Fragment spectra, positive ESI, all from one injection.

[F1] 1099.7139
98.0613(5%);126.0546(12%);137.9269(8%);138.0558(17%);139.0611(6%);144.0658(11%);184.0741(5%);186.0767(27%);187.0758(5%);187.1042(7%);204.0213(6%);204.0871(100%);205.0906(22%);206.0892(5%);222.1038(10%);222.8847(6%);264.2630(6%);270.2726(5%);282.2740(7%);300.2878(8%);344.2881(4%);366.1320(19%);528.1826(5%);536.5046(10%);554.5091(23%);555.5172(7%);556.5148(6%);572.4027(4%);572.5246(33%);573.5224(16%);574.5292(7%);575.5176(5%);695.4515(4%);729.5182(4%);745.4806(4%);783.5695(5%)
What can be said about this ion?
Main product ions: 204.0871 C8H14NO5+, 186.0767 C8H12NO4+. Ion formula probably C54H103N2O20+. Retention 6.5 min.

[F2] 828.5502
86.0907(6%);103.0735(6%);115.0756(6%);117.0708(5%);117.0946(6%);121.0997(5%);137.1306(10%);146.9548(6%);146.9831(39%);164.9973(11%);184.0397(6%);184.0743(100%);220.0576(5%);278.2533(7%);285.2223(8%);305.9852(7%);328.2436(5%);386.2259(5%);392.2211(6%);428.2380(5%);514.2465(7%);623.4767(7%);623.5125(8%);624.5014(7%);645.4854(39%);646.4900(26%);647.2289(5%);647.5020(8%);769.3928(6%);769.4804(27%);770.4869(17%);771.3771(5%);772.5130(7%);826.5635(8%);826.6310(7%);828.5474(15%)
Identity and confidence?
Losses from the precursor: C3H9N to 769.4804. Peaks explained: 769.4804 C43H71NaO8P+, 146.9831 C2H5NaO4P+. Ion formula probably C46H80NNaO8P+. Retention 6.6 min.

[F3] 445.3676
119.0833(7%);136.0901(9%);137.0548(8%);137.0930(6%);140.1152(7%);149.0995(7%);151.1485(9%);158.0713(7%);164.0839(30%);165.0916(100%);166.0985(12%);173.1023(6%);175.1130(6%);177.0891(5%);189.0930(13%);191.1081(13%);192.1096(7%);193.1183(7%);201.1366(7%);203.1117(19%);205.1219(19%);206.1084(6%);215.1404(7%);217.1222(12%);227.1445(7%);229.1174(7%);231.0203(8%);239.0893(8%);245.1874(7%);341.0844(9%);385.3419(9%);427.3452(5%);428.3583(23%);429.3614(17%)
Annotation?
Likely formula C29H48O3 ([M+H]+, ion C29H49O3+). Retention 6.7 min.

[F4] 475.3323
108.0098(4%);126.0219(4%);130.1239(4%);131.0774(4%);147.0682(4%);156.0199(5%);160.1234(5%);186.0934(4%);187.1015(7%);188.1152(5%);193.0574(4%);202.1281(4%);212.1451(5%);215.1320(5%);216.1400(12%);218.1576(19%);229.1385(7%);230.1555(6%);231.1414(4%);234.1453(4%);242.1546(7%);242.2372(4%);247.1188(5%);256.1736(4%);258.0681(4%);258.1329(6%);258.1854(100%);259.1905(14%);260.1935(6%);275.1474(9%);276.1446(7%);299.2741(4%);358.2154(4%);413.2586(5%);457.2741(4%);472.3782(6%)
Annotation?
Ion formula probably C31H43N2O2+. This scan alone may not settle the call. Retention 6.8 min.

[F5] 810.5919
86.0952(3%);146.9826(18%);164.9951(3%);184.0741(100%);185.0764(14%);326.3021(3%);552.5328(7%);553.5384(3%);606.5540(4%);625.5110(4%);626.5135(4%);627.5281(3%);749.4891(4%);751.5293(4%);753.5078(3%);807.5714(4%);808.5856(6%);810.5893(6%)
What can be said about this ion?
Probably PC 38:4, C46H84NO8P, as [M+H]+. This scan alone may not settle the call. Retention 6.9 min.

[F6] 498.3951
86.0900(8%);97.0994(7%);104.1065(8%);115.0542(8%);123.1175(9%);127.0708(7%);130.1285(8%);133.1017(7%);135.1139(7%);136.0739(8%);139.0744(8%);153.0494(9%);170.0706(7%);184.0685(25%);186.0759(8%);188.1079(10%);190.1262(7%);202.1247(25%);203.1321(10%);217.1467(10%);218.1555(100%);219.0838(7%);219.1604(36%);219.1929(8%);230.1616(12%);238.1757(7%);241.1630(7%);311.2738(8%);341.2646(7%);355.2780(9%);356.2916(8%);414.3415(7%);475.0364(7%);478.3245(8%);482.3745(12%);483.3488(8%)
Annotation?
Low-mass fragments fit 133.1017 C10H13+, 123.1175 C9H15+, 104.1065 C5H14NO+. Formula: undetermined. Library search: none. Retention 6.9 min.

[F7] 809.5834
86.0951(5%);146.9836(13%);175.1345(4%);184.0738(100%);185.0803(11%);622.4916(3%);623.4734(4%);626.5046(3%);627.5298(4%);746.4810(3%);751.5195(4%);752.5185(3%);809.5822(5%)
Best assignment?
Ion formula probably C45H82N2O8P+. This scan alone may not settle the call. Retention 7.0 min.

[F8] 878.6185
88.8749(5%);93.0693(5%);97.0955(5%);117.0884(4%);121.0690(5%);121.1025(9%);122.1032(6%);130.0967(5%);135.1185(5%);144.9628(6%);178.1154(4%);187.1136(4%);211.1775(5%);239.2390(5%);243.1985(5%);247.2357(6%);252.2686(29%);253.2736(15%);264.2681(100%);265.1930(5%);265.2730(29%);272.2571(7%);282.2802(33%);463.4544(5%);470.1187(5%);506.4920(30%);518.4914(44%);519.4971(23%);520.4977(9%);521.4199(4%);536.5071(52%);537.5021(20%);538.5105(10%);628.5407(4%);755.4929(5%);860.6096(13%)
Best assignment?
Losses from the precursor: H2O to 860.6096. Tentatively the lipid Hex2Cer 34:1;O3 (C46H87NO14, [M+H]+). Retention 7.0 min.

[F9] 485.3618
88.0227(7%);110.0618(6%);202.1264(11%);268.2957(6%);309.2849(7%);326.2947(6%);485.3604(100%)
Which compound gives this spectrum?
Ion formula probably C29H50NaO4+. This ion alone may not settle the call. Retention 7.0 min.

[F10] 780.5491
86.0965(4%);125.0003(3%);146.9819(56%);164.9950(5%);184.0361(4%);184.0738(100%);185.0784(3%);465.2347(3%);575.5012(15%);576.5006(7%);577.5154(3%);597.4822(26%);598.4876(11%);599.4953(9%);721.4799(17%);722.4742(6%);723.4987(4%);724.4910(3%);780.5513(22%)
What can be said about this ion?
Losses from the precursor: C3H9N to 721.4799. Fragment formulas: 721.4799 C39H71NaO8P+, 146.9819 C2H5NaO4P+. Ion formula probably C42H80NNaO8P+. Retention 7.1 min.

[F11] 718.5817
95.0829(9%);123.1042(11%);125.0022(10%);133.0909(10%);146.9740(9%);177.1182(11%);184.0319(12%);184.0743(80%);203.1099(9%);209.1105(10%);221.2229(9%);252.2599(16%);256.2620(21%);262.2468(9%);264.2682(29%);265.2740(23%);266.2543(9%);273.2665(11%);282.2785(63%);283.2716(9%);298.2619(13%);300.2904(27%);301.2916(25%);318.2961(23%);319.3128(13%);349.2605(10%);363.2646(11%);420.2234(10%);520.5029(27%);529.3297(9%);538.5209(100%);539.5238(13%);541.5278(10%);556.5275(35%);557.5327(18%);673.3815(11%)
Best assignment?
Losses from the precursor: C6H10O5 to 556.5275, C6H12O6 to 538.5209. Formula: undetermined. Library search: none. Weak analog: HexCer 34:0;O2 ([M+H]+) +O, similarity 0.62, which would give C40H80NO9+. Retention 7.1 min.

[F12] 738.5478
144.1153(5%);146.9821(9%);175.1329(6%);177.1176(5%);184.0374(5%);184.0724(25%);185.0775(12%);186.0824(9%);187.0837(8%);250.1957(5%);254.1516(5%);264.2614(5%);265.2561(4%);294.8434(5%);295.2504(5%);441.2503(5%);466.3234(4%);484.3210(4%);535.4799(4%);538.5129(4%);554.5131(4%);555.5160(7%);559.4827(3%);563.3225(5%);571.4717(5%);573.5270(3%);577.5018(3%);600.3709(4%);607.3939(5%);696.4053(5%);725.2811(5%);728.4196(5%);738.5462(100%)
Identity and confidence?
Tentatively the lipid PC O-34:5 (C42H76NO7P, [M+H]+). This scan alone may not settle the call. Retention 7.3 min.

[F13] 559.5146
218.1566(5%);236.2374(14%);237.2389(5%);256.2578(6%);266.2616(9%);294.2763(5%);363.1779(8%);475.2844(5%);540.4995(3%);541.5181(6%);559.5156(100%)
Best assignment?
Ion formula probably C34H68N2NaO2+. This ion alone may not settle the call. Retention 7.4 min.

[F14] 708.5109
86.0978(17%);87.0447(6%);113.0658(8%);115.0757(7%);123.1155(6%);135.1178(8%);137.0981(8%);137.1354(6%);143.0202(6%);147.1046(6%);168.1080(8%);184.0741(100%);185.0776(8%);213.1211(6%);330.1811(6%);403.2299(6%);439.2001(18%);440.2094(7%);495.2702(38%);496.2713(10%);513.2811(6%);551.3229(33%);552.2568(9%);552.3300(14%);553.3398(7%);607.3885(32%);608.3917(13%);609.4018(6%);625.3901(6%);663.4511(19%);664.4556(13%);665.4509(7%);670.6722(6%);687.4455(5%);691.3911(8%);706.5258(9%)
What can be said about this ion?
Losses from the precursor: C2H7N to 663.4511. Low-mass fragments fit 135.1178 C10H15+, 87.0447 C4H7O2+, 86.0978 C5H12N+. Formula candidates: C37H75NO9P+ (82% of fragment height). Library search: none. Retention 7.4 min.

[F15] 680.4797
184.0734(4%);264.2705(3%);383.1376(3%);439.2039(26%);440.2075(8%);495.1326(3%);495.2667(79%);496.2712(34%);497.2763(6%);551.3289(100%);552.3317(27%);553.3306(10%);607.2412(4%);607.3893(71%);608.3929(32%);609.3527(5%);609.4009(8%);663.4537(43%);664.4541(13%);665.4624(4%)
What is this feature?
Losses from the precursor: NH3 to 663.4537. Fragments: 551.3289 C34H48O4P+, 495.2667 C30H40O4P+. Ion formula probably C42H67NO4P+. Retention 7.5 min.

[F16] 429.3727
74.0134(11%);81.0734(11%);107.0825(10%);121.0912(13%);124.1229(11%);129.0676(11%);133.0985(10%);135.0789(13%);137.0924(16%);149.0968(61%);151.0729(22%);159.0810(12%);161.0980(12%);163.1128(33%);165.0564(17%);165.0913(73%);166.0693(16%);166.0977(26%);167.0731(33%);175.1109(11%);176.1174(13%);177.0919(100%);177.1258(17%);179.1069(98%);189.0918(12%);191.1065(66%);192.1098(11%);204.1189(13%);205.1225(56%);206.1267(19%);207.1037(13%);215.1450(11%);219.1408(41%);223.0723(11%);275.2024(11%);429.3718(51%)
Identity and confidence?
Ion formula probably C29H49O2+. Retention 7.5 min.

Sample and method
Sample origin: Mus musculus
Acquired on: impact
Material: feces
Genotype: ApoE knockout
Study: ApoE-Knockout Mice Hypoxia Antibiotics
MassIVE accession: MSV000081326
